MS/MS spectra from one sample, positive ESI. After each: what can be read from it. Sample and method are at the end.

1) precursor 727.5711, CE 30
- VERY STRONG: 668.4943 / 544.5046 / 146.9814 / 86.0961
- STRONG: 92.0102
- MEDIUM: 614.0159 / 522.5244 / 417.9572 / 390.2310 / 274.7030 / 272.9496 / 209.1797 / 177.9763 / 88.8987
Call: Ion C39H81N2NaO6P+, likely [M+Na]+ of C39H81N2O6P; structure open. Eluted at 1168 s.

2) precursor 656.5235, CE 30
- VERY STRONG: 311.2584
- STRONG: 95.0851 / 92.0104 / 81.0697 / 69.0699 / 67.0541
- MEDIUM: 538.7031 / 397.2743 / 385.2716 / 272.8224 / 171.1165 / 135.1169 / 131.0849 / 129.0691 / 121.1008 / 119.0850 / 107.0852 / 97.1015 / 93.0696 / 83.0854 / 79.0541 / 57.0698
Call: The ion is C41H70NO5+. Likely class: Glycerolipids. Eluted at 1186 s.

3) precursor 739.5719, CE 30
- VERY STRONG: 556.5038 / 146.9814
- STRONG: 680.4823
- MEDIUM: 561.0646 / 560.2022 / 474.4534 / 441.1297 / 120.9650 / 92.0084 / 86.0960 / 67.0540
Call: Ion C40H81N2NaO6P+, likely [M+Na]+ of C40H81N2O6P; structure open. Eluted at 1177 s.

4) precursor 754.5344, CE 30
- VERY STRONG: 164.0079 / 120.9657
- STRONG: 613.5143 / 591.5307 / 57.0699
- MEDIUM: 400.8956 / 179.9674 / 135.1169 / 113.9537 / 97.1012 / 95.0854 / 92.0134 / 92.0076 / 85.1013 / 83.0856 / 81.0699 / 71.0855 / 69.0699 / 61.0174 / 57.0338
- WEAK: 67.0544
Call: The ion is C40H78NNaO8P+. Likely class: Glycerophospholipids. Eluted at 1238 s.

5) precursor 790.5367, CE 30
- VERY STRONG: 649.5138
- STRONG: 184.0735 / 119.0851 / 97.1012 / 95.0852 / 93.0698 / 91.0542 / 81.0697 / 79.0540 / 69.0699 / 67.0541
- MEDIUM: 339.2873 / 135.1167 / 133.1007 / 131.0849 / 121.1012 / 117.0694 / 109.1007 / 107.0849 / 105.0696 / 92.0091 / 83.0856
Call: The ion is C45H77NO8P+. Eluted at 1159 s.

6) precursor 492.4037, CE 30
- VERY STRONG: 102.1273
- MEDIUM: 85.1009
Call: Tentative composition C30H54NO4+. Eluted at 1240 s.

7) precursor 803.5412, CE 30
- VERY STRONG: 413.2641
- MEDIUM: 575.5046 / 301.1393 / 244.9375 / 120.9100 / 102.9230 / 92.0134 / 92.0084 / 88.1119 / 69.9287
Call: Tentative composition C48H76NaO8+. Eluted at 1166 s.

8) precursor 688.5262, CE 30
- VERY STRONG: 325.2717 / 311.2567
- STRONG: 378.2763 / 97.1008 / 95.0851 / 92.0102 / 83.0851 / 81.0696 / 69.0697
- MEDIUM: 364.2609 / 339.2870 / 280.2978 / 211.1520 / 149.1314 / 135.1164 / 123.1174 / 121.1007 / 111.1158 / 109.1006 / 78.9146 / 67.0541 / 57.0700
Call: The ion is C38H75NO7P+. Eluted at 1223 s.

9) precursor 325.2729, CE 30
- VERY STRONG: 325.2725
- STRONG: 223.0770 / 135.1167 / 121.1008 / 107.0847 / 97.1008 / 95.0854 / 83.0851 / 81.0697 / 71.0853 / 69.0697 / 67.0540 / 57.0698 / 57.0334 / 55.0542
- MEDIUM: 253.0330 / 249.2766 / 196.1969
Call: Ion C20H37O3+, likely [M+H-H2O]+ of C20H38O4; structure open. Likely class: Glycerolipids. Eluted at 1228 s.

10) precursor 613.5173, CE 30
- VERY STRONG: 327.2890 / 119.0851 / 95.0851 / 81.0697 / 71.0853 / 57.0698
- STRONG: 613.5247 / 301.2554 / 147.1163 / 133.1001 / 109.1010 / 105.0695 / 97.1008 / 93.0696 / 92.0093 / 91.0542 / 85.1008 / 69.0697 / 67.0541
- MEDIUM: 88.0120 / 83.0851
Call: Tentative composition C40H69O4+. Eluted at 1146 s.

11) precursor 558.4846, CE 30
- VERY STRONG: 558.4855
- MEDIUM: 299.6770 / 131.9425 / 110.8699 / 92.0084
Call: The ion is C34H65NNaO3+. This ion alone may not settle the call. Eluted at 1162 s.

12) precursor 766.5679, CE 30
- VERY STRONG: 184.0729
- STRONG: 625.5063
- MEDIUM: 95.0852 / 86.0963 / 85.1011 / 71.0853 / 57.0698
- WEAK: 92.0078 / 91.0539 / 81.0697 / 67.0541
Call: Fragments with one fitting formula: 95.0852 C7H11+, 86.0963 C5H12N+, 85.1011 C6H13+, 71.0853 C5H11+, 57.0698 C4H9+. The spectrum may be mixed. Eluted at 1154 s.

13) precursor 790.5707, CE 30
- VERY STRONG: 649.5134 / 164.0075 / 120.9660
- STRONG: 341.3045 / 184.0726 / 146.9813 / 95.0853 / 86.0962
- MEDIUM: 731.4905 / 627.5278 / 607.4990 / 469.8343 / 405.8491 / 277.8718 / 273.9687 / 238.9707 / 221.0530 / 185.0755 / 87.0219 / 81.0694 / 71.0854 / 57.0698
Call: The ion is C44H82NNaO7P+. Likely class: Glycerophospholipids. This ion alone may not settle the call. The spectrum may be mixed. Eluted at 1217 s.

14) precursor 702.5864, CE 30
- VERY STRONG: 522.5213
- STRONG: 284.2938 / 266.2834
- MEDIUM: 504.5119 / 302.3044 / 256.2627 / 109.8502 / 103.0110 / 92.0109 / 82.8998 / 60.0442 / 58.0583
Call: A weak lead: HexCer 34:0;O2, C40H79NO8, [M+H]+. Eluted at 1185 s.

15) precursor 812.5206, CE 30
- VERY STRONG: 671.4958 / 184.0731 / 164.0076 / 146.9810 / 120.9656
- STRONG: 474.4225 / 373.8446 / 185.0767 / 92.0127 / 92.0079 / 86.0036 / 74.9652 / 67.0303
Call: The ion is C45H76NNaO8P+. This ion alone may not settle the call. Eluted at 1159 s.

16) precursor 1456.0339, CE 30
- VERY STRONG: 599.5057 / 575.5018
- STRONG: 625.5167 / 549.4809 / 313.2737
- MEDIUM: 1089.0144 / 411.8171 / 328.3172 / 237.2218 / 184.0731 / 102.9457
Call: Tentative composition C80H149N2O16P2+. This ion alone may not settle the call. Some main peaks are unassigned, so the spectrum may be mixed. Eluted at 1169 s.

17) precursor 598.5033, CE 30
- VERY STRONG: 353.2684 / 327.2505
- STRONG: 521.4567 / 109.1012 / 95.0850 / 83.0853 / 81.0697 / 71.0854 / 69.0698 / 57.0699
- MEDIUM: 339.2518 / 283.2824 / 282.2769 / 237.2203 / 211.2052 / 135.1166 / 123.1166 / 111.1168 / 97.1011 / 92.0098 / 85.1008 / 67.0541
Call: The ion is C35H68NO6+. Likely class: Glycerolipids. Eluted at 1232 s.

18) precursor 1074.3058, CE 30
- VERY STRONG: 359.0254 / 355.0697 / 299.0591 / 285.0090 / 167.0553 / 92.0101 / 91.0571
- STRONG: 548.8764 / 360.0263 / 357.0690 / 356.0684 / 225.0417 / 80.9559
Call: Likely siloxane background ion. Eluted at 1159 s.

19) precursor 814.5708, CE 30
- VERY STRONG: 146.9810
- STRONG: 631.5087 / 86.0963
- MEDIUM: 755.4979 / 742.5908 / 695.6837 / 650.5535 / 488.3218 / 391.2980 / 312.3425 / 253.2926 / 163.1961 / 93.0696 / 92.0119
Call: Ion C46H82NNaO7P+, likely [M+Na]+ of C46H82NO7P; structure open. Eluted at 1182 s.

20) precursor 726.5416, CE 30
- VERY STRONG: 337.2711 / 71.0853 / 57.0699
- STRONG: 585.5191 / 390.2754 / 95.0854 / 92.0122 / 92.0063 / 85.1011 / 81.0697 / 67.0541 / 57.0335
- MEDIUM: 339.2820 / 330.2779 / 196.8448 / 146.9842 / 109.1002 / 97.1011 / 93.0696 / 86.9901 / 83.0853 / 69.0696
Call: The ion is C41H77NO7P+. Eluted at 1206 s.

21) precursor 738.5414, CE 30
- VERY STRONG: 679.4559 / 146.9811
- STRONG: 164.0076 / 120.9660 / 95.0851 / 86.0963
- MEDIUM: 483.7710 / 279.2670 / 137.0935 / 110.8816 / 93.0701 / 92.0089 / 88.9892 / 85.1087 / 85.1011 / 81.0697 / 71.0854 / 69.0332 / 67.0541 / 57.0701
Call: Tentative composition C40H78NNaO7P+. Likely class: Glycerophospholipids. This scan alone may not settle the call. Eluted at 1179 s.

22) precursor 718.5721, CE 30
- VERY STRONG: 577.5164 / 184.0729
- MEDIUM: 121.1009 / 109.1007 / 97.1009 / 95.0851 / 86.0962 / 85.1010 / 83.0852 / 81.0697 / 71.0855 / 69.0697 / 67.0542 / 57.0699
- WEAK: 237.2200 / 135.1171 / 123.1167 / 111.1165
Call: Ion C40H81NO7P+, likely [M+H]+ of C40H80NO7P; structure open. Likely class: Glycerophospholipids. This scan alone may not settle the call. The spectrum may be mixed. Eluted at 1222 s.

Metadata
Organism: Mus musculus
Acquired on: Thermo Q Exactive Orbitrap
Preparation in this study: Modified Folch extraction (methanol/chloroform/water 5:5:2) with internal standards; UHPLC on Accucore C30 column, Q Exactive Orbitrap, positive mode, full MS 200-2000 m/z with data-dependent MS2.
Dose: 100 uM
Strain: 3T3-L1
Material: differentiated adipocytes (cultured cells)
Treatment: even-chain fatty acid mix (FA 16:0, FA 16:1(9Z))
Time: 96 h
Genotype: wild type
Dataset: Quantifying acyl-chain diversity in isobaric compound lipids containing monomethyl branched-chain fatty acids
